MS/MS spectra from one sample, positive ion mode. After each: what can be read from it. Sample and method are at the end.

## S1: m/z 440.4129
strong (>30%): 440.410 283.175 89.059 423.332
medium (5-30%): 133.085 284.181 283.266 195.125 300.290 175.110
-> Ion formula probably C27H54NO3+. A better scan would help confirm this. Eluted at 321 s.

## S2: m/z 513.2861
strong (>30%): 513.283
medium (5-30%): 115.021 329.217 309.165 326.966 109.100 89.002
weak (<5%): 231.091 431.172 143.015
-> Ion formula probably C28H42NaO7+. This ion alone may not settle the call. Eluted at 323 s.

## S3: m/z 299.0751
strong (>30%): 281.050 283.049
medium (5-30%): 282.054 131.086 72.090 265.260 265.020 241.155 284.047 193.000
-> Likely siloxane background ion. (p = 0.95). Eluted at 324 s.

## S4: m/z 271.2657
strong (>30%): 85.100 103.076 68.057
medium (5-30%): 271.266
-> C17H35O2+; most likely C17H34O2 as [M+H]+. No structure assigned. Likely class: Fatty Acyls. (p = 0.77). Eluted at 325 s.
Peaks:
85.100 = C6H13+
103.076 = C5H11O2+
271.266 = C17H35O2+ precursor
Structure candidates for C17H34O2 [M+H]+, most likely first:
Methyl hexadecanoate, CCCCCCCCCCCCCCCC(=O)OC, p=0.26
Ethyl pentadecanoate, CCCCCCCCCCCCCCC(=O)OCC, p=0.13
12-Methyltetradecyl acetate, CCC(C)CCCCCCCCCCCOC(C)=O, p=0.07
not listed, p=0.54

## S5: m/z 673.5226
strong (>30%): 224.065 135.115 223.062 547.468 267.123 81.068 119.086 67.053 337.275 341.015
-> Low-mass fragments fit 119.086 C9H11+. No formula scored well. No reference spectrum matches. Eluted at 326 s.

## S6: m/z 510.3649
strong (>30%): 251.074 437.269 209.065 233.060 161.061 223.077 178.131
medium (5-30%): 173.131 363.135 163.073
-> No formula scored well. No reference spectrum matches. Eluted at 330 s.

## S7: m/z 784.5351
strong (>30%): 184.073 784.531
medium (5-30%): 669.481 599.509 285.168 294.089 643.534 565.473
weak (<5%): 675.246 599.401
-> Ion formula probably C46H75NO7P+. This ion alone may not settle the call. (p = 0.64). Eluted at 331 s.
Peaks:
184.073 = C5H15NO4P+
294.089 = C14H17NO4P+
784.531 = C46H75NO7P+ precursor

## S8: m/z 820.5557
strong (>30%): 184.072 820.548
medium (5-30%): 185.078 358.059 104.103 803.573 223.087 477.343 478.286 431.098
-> Probably PC 38:7;O, C46H78NO9P, as [M+H]+. (p = 0.80). Eluted at 343 s.
Peaks:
184.072 = C5H15NO4P+
358.059 = C18H15O6P+•
820.548 = C46H79NO9P+ precursor

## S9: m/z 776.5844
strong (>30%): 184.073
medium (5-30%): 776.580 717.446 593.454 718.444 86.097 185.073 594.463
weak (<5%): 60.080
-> Tentatively the lipid PC 34:1;O (C42H82NO9P, [M+H]+). (p = 0.61). Eluted at 346 s.
Peaks:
60.080 = C3H10N+
184.073 = C5H15NO4P+
593.454 = C32H66O7P+
776.580 = C42H83NO9P+ precursor

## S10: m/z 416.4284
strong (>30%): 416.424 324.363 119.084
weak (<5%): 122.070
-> Ion formula probably C29H54N+. A better scan would help confirm this. (p = 0.81). Eluted at 346 s.
Peaks:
324.363 = C22H46N+ (loss of C7H8)
416.424 = C29H54N+ precursor
Structure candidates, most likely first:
benzyl-icosyl-dimethylazanium, CCCCCCCCCCCCCCCCCCCC[N+](C)(C)Cc1ccccc1 as [M]+, p=0.07
N-benzyldocosan-1-amine, CCCCCCCCCCCCCCCCCCCCCCNCc1ccccc1 as [M+H]+, p=0.05
N-benzyl-20-methylhenicosan-1-amine, CC(C)CCCCCCCCCCCCCCCCCCCNCc1ccccc1 as [M+H]+, p=0.04
not listed, p=0.84

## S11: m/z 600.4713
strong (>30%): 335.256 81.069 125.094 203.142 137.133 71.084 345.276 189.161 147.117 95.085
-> Low-mass fragments fit 147.117 C11H15+, 95.085 C7H11+, 81.069 C6H9+. No formula scored well. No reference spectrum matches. Eluted at 347 s.

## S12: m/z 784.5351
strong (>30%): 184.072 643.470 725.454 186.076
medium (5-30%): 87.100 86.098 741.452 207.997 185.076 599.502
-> Ion formula probably C44H76NNaO7P+. A better scan would help confirm this. (p = 0.69). Eluted at 354 s.
Peaks:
186.076 = C8H12NO4+
207.997 = C3H8NNaO6P+
725.454 = C41H67NaO7P+ (loss of C3H9N)

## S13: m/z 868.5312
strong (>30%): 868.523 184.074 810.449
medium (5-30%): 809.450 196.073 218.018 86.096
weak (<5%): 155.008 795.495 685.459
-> Neutral losses: C3H9N to 809.450. Low-mass fragments fit 86.096 C5H12N+. No formula scored well. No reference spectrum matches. Eluted at 359 s.

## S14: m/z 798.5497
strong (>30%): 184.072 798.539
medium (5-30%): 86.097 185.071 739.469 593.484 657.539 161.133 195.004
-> Ion formula probably C45H78NNaO7P+. This ion alone may not settle the call. (p = 0.69). Eluted at 360 s.
Peaks:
86.097 = C5H12N+
161.133 = C12H17+
184.072 = C9H12O4+•
195.004 = C3H9NaO6P+
739.469 = C42H69NaO7P+ (loss of C3H9N)
798.539 = C45H78NNaO7P+ precursor

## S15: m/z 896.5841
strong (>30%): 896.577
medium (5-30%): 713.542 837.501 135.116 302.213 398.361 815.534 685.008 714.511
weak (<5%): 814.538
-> Probably PC 42:8;O, C50H84NO9P, as [M+Na]+. A better scan would help confirm this. (p = 0.84). Eluted at 363 s.
Peaks:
135.116 = C10H15+
398.361 = C24H48NO3+
837.501 = C47H75NaO9P+ (loss of C3H9N)
896.577 = C50H84NNaO9P+ precursor

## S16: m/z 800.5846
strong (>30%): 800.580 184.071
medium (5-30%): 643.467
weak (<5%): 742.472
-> Ion formula probably C44H83NO9P+. A better scan would help confirm this. Eluted at 373 s.

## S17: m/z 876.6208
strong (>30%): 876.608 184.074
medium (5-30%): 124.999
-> Probably PC 42:7;O, C50H86NO9P, as [M+H]+. (p = 0.86). Eluted at 375 s.
Peaks:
124.999 = C2H6O4P+
876.608 = C50H87NO9P+ precursor

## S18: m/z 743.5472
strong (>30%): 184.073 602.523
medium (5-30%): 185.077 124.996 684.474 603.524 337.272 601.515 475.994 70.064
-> Ion formula C41H77NO8P+; adduct and structure open. Likely class: Glycerophospholipids. The selected precursor is its M+1 isotope peak. (p = 0.92). Eluted at 382 s.

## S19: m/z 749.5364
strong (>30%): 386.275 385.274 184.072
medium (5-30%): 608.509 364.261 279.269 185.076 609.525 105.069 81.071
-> Neutral losses: C2H8NO4P to 608.509. Low-mass fragments fit 81.071 C6H9+. No formula scored well. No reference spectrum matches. Eluted at 383 s.

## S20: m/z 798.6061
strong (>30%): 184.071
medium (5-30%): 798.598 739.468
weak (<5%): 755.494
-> Ion formula probably C45H85NO8P+. A better scan would help confirm this. Eluted at 391 s.

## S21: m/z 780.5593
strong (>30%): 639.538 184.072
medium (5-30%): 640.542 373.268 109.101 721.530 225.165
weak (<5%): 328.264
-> Ion formula probably C44H79NO8P+. A better scan would help confirm this. (p = 0.61). Eluted at 393 s.
Peaks:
109.101 = C8H13+
184.072 = C5H15NO4P+
328.264 = C22H34NO+
639.538 = C42H71O4+

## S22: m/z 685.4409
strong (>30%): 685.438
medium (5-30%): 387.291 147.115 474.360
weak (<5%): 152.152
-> Ion formula C42H63NaO4P+; adduct and structure open. Likely class: Organic phosphoric acids and derivatives. This ion alone may not settle the call. (p = 0.92). Eluted at 394 s.

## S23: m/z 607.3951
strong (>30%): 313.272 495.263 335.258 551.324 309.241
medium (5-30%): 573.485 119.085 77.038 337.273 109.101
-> Ion formula probably C38H56O4P+. The call may need more than this one scan. Eluted at 397 s.

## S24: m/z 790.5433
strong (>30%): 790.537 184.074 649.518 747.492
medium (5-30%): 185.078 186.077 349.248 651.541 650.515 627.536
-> Ion formula probably C45H77NO8P+. A better scan would help confirm this. (p = 0.72). Eluted at 397 s.
Peaks:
184.074 = C5H15NO4P+
349.248 = C18H38O4P+
649.518 = C43H69O4+
747.492 = C43H72O8P+ (loss of C2H5N)
790.537 = C45H77NO8P+ precursor

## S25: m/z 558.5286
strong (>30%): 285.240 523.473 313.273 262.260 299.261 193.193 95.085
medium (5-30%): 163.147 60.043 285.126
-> Low-mass fragments fit 163.147 C12H19+. No formula scored well. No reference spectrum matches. Eluted at 400 s.

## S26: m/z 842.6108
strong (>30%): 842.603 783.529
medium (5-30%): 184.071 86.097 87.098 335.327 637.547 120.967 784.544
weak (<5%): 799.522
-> Probably PC O-40:6, C48H86NO7P, as [M+Na]+. (p = 0.74). Eluted at 400 s.
Peaks:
86.097 = C5H12N+
335.327 = C21H44NaO+
783.529 = C45H77NaO7P+ (loss of C3H9N)
842.603 = C48H86NNaO7P+ precursor

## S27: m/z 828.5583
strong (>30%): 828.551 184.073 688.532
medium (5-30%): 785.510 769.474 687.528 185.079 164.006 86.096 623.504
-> Ion formula probably C46H80NNaO8P+. Likely class: Glycerophospholipids. (p = 0.74). Eluted at 401 s.
Peaks:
86.096 = C5H12N+
688.532 = C45H70NO4+
769.474 = C43H71NaO8P+ (loss of C3H9N)
785.510 = C44H75NaO8P+ (loss of C2H5N)
828.551 = C46H80NNaO8P+ precursor

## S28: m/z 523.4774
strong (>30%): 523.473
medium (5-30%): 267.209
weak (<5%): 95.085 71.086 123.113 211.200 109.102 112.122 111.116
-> Ion formula C33H63O4+; adduct and structure open. A better scan would help confirm this. Eluted at 402 s.

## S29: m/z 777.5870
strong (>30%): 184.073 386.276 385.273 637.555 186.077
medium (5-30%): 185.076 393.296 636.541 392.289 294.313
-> No formula scored well. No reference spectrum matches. Eluted at 402 s.

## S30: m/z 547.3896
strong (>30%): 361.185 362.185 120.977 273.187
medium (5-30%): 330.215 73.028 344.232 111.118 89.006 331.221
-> C30H59O4S2+; most likely C30H58O4S2 as [M+H]+. No structure assigned. (p = 0.76). Eluted at 403 s.
Peaks:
73.028 = C3H5O2+
89.006 = C3H5OS+
111.118 = C8H15+
120.977 = C3H5OS2+
273.187 = C15H29O2S+
361.185 = C18H33O3S2+
Structure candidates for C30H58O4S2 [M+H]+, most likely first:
CCCCCCCCCCCCOC(=O)CCSSCCC(=O)OCCCCCCCCCCCC, p=0.29
not listed, p=0.71

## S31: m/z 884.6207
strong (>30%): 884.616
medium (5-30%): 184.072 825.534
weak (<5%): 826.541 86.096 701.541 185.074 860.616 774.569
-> Ion formula C50H88NNaO8P+; adduct and structure open. Eluted at 404 s.

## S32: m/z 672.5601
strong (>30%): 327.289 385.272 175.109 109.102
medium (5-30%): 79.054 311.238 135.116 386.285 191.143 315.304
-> Ion formula probably C42H74NO5+. Eluted at 408 s.
Peaks:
79.054 = C6H7+
135.116 = C10H15+
191.143 = C13H19O+
311.238 = C22H31O+
315.304 = C23H39+
327.289 = C20H39O3+
385.272 = C25H37O3+

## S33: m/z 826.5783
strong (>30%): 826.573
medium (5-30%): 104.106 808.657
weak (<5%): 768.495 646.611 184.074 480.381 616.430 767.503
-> Ion formula probably C47H82NNaO7P+. This ion alone may not settle the call. (p = 0.67). Eluted at 409 s.
Peaks:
104.106 = C5H14NO+
646.611 = C42H80NO3+
768.495 = C43H72NNaO7P+ (loss of C4H10)
826.573 = C47H82NNaO7P+ precursor

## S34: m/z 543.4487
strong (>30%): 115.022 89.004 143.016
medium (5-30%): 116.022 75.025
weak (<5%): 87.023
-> [M+H]+ of C32H62O4S; a weak lead is dodecyl 3-(3-oxo-3-tetradecoxypropyl)sulfanylpropanoate, CCCCCCCCCCCCCCOC(=O)CCSCCC(=O)OCCCCCCCCCCCC or something close to it. Likely class: Carboxylic acids and derivatives. A better scan would help confirm this. (p = 0.63). Eluted at 410 s.
Peaks:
75.025 = C3H7S+
89.004 = C3H5OS+
115.022 = C5H7OS+
143.016 = C6H7O2S+
Structure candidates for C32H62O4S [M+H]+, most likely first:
dodecyl 3-(3-oxo-3-tetradecoxypropyl)sulfanylpropanoate, CCCCCCCCCCCCCCOC(=O)CCSCCC(=O)OCCCCCCCCCCCC, p=0.63
not listed, p=0.37

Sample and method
Mass spectrometer: 6560 Q-TOF LC/MS
Study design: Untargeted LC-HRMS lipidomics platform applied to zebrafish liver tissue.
Run type: pooled QC
Study: Lipidomics of zebrafish liver tissues
